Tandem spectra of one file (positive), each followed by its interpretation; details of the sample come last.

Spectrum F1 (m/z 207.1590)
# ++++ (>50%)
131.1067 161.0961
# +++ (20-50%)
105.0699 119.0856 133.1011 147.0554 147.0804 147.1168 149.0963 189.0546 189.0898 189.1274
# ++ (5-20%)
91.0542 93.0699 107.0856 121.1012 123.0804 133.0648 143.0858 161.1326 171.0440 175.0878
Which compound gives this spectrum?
Ion C10H23O4+, likely [M+H]+ of C10H22O4; structure open. Retention time: 280 s.

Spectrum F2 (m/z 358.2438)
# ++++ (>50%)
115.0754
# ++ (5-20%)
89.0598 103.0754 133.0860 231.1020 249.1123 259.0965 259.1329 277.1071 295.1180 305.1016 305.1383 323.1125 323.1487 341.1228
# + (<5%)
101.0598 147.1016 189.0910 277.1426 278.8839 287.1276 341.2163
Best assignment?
Best ion formula, uncertain: C15H36NO8+. This scan alone may not settle the call. Confidence 0.72. Retention time: 243 s.
Peaks: 133.0860 C6H13O3+; 115.0754 C6H11O2+; 103.0754 C5H11O2+; 101.0598 C5H9O2+; 89.0598 C4H9O2+
Structure candidates for C15H32O8 [M+NH4]+, most likely first: COCCOCCOCCOCCOCCOCCOCCO: 32%; something else: 68%

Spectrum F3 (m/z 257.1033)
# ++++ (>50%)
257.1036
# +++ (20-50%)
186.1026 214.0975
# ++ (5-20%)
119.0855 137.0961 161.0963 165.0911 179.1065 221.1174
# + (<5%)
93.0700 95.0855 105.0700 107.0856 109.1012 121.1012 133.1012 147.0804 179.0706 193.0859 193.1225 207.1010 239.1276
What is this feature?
Tentatively Lumiflavin, Cc1cc2nc3c(O)nc(=O)nc-3n(C)c2cc1C or a related isomer (C13H12N4O2, [M+H]+). Confidence 0.52. Retention time: 276 s.
Peaks: 257.1036 C13H13N4O2+ (precursor); 214.0975 C12H12N3O+; 186.1026 C11H12N3+; 161.0963 C11H13O+; 147.0804 C10H11O+; 133.1012 C10H13+; 119.0855 C9H11+; 105.0700 C8H9+; 93.0700 C7H9+
Structure candidates for C13H12N4O2 [M+H]+, most likely first: Lumiflavin, Cc1cc2nc3c(O)nc(=O)nc-3n(C)c2cc1C: 18%; something else: 82%

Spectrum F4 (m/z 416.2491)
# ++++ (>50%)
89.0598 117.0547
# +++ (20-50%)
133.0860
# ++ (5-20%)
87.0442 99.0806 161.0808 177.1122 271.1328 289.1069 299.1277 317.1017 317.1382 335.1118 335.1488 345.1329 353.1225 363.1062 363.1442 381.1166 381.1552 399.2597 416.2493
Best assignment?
Tentatively COC(=O)COCCOCCOCCOCCOCCOCCOCCO or a related isomer (C17H34O10, [M+NH4]+). Likely class: Carboxylic acids and derivatives. Confidence 0.52. Retention time: 265 s.
Peaks: 416.2493 C17H38NO10+ (precursor); 177.1122 C8H17O4+; 161.0808 C7H13O4+; 133.0860 C6H13O3+; 117.0547 C5H9O3+; 99.0806 C6H11O+; 89.0598 C4H9O2+; 87.0442 C4H7O2+
Structure candidates for C17H34O10 [M+NH4]+, most likely first: COC(=O)COCCOCCOCCOCCOCCOCCOCCO: 38%; something else: 62%

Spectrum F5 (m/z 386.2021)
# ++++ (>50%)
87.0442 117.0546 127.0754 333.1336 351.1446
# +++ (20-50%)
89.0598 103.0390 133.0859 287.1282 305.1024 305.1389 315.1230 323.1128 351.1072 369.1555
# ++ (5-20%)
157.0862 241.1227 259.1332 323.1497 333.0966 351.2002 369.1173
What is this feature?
Tentatively COC(=O)COCCOCCOCCOCCOCCOCC(=O)O or a related isomer (C15H28O10, [M+NH4]+). Some main peaks are unassigned, so the spectrum may be mixed. Retention time: 258 s.

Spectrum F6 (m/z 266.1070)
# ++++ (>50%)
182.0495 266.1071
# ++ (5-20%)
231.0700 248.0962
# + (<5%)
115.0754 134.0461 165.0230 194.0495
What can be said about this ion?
[M+H]+ of C11H15N5OS, probably CSc1nc(NCC=C(C)CO)c2[nH]cnc2n1. Likely class: Imidazopyrimidines. Confidence 0.80. Retention time: 280 s.
Peaks: 266.1071 C11H16N5OS+ (precursor); 248.0962 C11H14N5S+; 231.0700 C11H11N4S+; 182.0495 C6H8N5S+
Structure candidates for C11H15N5OS [M+H]+, most likely first: CSc1nc(NCC=C(C)CO)c2[nH]cnc2n1: 80%; something else: 20%

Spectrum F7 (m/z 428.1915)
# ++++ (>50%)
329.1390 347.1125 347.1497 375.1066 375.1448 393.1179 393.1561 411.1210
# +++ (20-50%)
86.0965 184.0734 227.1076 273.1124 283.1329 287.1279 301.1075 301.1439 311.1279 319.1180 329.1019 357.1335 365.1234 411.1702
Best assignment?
Small ions: 86.0965 C5H12N+. Formula: undetermined. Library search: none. Retention time: 238 s.

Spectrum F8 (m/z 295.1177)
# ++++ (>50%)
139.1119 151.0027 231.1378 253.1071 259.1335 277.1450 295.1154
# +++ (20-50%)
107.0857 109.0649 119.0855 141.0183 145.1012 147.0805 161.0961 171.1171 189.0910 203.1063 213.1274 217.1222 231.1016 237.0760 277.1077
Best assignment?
Mass differences fit H2O to 277.1077, C2H2O to 253.1071, CH2O2 + H2O to 231.1016, C6H8O6 to 119.0855. Small ions: 145.1012 C11H13+, 141.0183 C6H5O4+, 139.1119 C9H15O+, 119.0855 C9H11+, 109.0649 C7H9O+, 107.0857 C8H11+. Formula: undetermined. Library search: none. Retention time: 276 s.

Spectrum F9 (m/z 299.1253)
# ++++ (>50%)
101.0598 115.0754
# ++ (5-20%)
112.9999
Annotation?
Best ion formula, uncertain: C13H24KO5+. Another ion of the same compound would help confirm this. Confidence 0.50. Retention time: 240 s.
Peaks: 115.0754 C6H11O2+; 112.9999 C3H6KO2+; 101.0598 C5H9O2+

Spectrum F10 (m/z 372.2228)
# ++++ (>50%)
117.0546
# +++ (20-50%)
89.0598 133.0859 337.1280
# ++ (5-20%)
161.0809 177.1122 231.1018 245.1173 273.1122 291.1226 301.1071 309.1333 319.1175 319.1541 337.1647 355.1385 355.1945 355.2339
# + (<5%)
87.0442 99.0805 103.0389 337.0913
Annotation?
Tentatively COC(=O)COCCOCCOCCOCCOCCOCCO or a related isomer (C15H30O9, [M+NH4]+). Likely class: Carboxylic acids and derivatives. Confidence 0.51. Retention time: 250 s.
Peaks: 177.1122 C8H17O4+; 161.0809 C7H13O4+; 133.0859 C6H13O3+; 117.0546 C5H9O3+; 103.0389 C4H7O3+; 99.0805 C6H11O+; 89.0598 C4H9O2+; 87.0442 C4H7O2+
Structure candidates for C15H30O9 [M+NH4]+, most likely first: COC(=O)COCCOCCOCCOCCOCCOCCO: 17%; O=C(O)CCOCCOCCOCCOCCOCCOCCO: 4%; something else: 79%

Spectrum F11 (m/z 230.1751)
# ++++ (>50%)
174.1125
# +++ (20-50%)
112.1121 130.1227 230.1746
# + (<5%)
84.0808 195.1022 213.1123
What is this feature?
[M+H]+ of C12H23NO3, probably Icaridin, CCC(C)OC(=O)N1CCCCC1CCO. Likely class: Piperidines. Confidence 0.81. Retention time: 282 s.
Peaks: 230.1746 C12H24NO3+ (precursor); 174.1125 C8H16NO3+; 130.1227 C7H16NO+; 112.1121 C7H14N+
Structure candidates for C12H23NO3 [M+H]+, most likely first: Icaridin, CCC(C)OC(=O)N1CCCCC1CCO: 81%; something else: 19%

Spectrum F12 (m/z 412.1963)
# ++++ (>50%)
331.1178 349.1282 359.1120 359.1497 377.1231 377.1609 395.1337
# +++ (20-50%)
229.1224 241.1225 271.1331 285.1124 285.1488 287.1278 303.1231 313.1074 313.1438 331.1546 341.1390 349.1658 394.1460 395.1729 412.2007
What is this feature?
Ion C20H30NO8+, likely [M+NH4]+ of C20H26O8; structure open. Confidence 0.94. Retention time: 264 s.
Peaks: 412.2007 C20H30NO8+ (precursor); 359.1497 C20H23O6+; 349.1658 C19H25O6+; 349.1282 C18H21O7+; 341.1390 C20H21O5+; 331.1546 C19H23O5+; 331.1178 C18H19O6+; 313.1438 C19H21O4+; 313.1074 C18H17O5+; 303.1231 C17H19O5+; 287.1278 C17H19O4+; 285.1488 C18H21O3+; 285.1124 C17H17O4+; 271.1331 C17H19O3+; 229.1224 C15H17O2+

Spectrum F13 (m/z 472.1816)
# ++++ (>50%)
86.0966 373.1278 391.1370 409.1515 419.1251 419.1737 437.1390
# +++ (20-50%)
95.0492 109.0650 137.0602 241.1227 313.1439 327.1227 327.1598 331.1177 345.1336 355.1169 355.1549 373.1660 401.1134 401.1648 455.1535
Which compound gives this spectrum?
The ion is C21H30NO11+. Confidence 0.98. Retention time: 264 s.
Peaks: 373.1278 C20H21O7+; 355.1169 C20H19O6+; 345.1336 C19H21O6+; 331.1177 C18H19O6+; 327.1598 C20H23O4+; 327.1227 C19H19O5+; 313.1439 C19H21O4+; 241.1227 C16H17O2+; 137.0602 C8H9O2+; 109.0650 C7H9O+; 95.0492 C6H7O+

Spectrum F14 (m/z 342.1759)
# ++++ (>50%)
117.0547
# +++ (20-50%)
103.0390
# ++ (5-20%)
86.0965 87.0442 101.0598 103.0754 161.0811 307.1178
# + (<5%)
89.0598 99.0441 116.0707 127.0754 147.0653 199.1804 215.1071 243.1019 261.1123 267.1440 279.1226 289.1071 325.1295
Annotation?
Tentatively COC(=O)COCCOCCOCCOCCOCC(=O)O or a related isomer (C13H24O9, [M+NH4]+). Likely class: Carboxylic acids and derivatives. Confidence 0.51. Retention time: 238 s.
Peaks: 161.0811 C7H13O4+; 117.0547 C5H9O3+; 103.0754 C5H11O2+; 103.0390 C4H7O3+; 101.0598 C5H9O2+; 87.0442 C4H7O2+
Structure candidates for C13H24O9 [M+NH4]+, most likely first: COC(=O)COCCOCCOCCOCCOCC(=O)O: 24%; something else: 76%

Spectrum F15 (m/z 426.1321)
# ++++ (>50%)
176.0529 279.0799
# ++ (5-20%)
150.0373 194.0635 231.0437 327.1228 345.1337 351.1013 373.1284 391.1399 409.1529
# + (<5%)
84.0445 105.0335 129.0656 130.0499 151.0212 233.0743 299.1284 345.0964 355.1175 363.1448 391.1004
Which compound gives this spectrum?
Best ion formula, uncertain: C18H24N3O7S+. Confidence 0.51. Retention time: 235 s.
Peaks: 351.1013 C16H19N2O5S+; 279.0799 C13H15N2O3S+; 194.0635 C10H12NOS+; 176.0529 C10H10NS+; 150.0373 C8H8NS+
Structure candidates for C18H23N3O7S [M+H]+, most likely first: NC(CCC(=O)NC(CSCC(=O)c1ccccc1)C(=O)NCC(=O)O)C(=O)O: 15%; something else: 85%

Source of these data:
Source given for the study: environmental samples
MS platform: Q Exactive
Study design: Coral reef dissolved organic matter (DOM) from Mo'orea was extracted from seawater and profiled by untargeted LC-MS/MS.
Method: Q Exactive LC-MS/MS, PPL extract
Setting: coral reef, Mo'orea
Material: seawater DOM (PPL extract)
Study: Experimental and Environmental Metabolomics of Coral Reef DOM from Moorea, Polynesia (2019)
